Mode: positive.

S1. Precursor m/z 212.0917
80.050 11 C5H6N+
81.034 16 C5H5O+
83.049 18 C5H7O+
86.060 18 C4H8NO+
87.044 15 C4H7O2+
98.060 22 C5H8NO+
110.060 10 C6H8NO+
111.044 27 C6H7O2+
113.964 28
124.076 32 C7H10NO+
126.092 13 C7H12NO+
127.039 13 C6H7O3+
131.975 19
136.076 25 C8H10NO+
138.091 26 C8H12NO+
148.076 10 C9H10NO+
152.071 42 C8H10NO2+
166.086 53 C9H12NO2+
184.097 23 C9H14NO3+
194.081 55 C10H12NO3+
194.118 12
212.091 100 precursor
ID: The ion is C10H14NO4+. A better scan would help confirm this. Confidence 0.97. Observed at 40 s.

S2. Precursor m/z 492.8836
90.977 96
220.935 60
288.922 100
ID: Likely inorganic or metal-containing ion. Confidence 0.80. Observed at 54 s.

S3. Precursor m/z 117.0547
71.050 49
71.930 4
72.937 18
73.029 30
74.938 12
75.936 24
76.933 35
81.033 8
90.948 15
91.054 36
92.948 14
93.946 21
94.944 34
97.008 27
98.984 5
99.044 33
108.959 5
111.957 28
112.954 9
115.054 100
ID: C5H9O3+; most likely C5H8O3 as [M+H]+. No structure assigned. Observed at 467 s.

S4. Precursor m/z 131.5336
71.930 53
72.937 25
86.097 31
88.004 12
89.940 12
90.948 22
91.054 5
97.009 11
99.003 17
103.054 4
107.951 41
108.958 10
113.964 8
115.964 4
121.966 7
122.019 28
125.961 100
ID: Likely inorganic or metal-containing ion. Confidence 0.80. Observed at 499 s.

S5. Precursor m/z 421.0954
105.070 15 C8H9+
115.054 6 C9H7+
131.049 4 C9H7O+
133.065 15 C9H9O+
137.060 60 C8H9O2+
161.060 60 C10H9O2+
199.076 25 C13H11O2+
202.078 5
203.086 15 C16H11+
220.089 4
231.081 33 C17H11O+
232.089 6
248.083 18 C17H12O2+•
259.075 35 C18H11O2+
260.084 25 C18H12O2+•
263.107 20 C18H15O2+
276.078 15 C18H12O3+•
291.101 100 C19H15O3+
292.110 5
323.128 40 C20H19O4+
ID: Tentative composition C20H21O8S+. Confidence 0.61. Observed at 566 s.

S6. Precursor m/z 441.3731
81.070 8 C6H9+
95.086 12 C7H11+
107.085 6 C8H11+
109.101 7 C8H13+
119.086 5 C9H11+
121.101 7 C9H13+
123.042 10
123.117 5 C9H15+
133.101 4 C10H13+
135.117 8 C10H15+
137.057 4
147.117 4 C11H15+
149.096 11 C10H13O+
161.133 3 C12H17+
175.148 3 C13H19+
177.164 3 C13H21+
189.164 4 C14H21+
191.179 4 C14H23+
215.180 3 C16H23+
233.191 4 C16H25O+
287.237 7 C20H31O+
441.373 100 precursor
ID: [M+H]+ of C30H48O2; a weak lead is 11-oxo-alpha-amyrin, CC1CCC2(C)CCC3(C)C(=CC(=O)C4C5(C)CCC(O)C(C)(C)C5CCC43C)C2C1C or something close to it. Confidence 0.66. Observed at 668 s.
Possible structures for C30H48O2 [M+H]+ (probability): 16% 11-oxo-alpha-amyrin, CC1CCC2(C)CCC3(C)C(=CC(=O)C4C5(C)CCC(O)C(C)(C)C5CCC43C)C2C1C; 9% 11-oxo-beta-amyrin, CC1(C)CCC2(C)CCC3(C)C(=CC(=O)C4C5(C)CCC(O)C(C)(C)C5CCC43C)C2C1; 75% other

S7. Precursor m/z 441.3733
81.070 8 C6H9+
93.070 4 C7H9+
95.086 12 C7H11+
105.070 4 C8H9+
107.086 10 C8H11+
109.101 10 C8H13+
119.086 7 C9H11+
121.101 8 C9H13+
123.042 10
123.080 3 C8H11O+
123.117 6 C9H15+
133.101 5 C10H13+
135.080 4 C9H11O+
135.117 7 C10H15+
137.057 4
145.102 3 C11H13+
147.117 6 C11H15+
149.096 10 C10H13O+
177.164 4 C13H21+
235.170 3 C15H23O2+
287.237 4 C20H31O+
441.374 100 precursor
ID: C30H49O2+; most likely C30H48O2 as [M+H]+. No structure assigned. Confidence 0.77. Observed at 698 s.
Possible structures for C30H48O2 [M+H]+ (probability): 8% allobetulone, CC1(C)CCC23CCC4(C)C(CCC5C6(C)CCC(=O)C(C)(C)C6CCC54C)C2C1OC3; 6% Canophyllal, CC1C(=O)CCC2C1(C)CCC1C2(C)CCC2(C)C3CC(C)(C)CCC3(C=O)CCC12C; 86% other

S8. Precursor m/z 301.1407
93.070 8 C7H9+
95.086 10 C7H11+
105.070 9 C8H9+
109.101 22 C8H13+
119.086 8 C9H11+
121.101 10 C9H13+
123.117 14 C9H15+
131.086 12 C10H11+
133.101 33 C10H13+
135.117 9 C10H15+
143.086 12 C11H11+
145.101 9 C11H13+
147.117 15 C11H15+
157.101 9 C12H13+
159.117 15 C12H15+
173.133 25 C13H17+
185.132 9 C14H17+
199.148 19 C15H19+
213.165 7
255.211 51
283.205 7
301.141 100 precursor
ID: C16H22NaO4+; most likely C16H22O4 as [M+Na]+. No structure assigned. Confidence 0.75. Observed at 759 s.
Possible structures for C16H22O4 [M+Na]+ (probability): 22% Dibutyl phthalate, CCCCOC(=O)c1ccccc1C(=O)OCCCC; 8% Diisobutyl phthalate, CC(C)COC(=O)c1ccccc1C(=O)OCC(C)C; 6% Dibutyl terephthalate, CCCCOC(=O)c1ccc(C(=O)OCCCC)cc1; 64% other

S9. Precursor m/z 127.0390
71.050 13 C4H7O+
79.055 2
81.034 11 C5H5O+
81.070 13
83.049 4 C5H7O+
84.045 2
85.029 3 C4H5O2+
85.065 2
98.984 7
99.044 15 C5H7O2+
109.029 14 C6H5O2+
109.065 8
109.102 1
110.024 5
116.972 6
118.967 1
127.039 100 precursor
ID: Tentative composition C6H7O3+. Possibly formed in the source. Confidence 0.86. Observed at 771 s.

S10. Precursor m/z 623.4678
81.070 44 C6H9+
93.070 43 C7H9+
95.086 75 C7H11+
105.070 26 C8H9+
107.086 50 C8H11+
109.101 73 C8H13+
119.086 35 C9H11+
121.101 88 C9H13+
133.102 29 C10H13+
135.117 56 C10H15+
147.117 50 C11H15+
149.133 94 C11H17+
159.118 23 C12H15+
161.133 37 C12H17+
163.148 36 C12H19+
173.132 25 C13H17+
175.148 70 C13H19+
177.164 47 C13H21+
193.159 24 C13H21O+
531.458 38 C38H59O+
559.452 100 C39H59O2+
577.464 99 C39H61O3+
ID: Tentative composition C40H63O5+. Confidence 0.83. Observed at 791 s.

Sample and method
Acquired on: Q Exactive
Sample: method: Scherzo column, positive ESI, Q Exactive; run type: blank
Data set: Tomato Endophyte Positive Mode
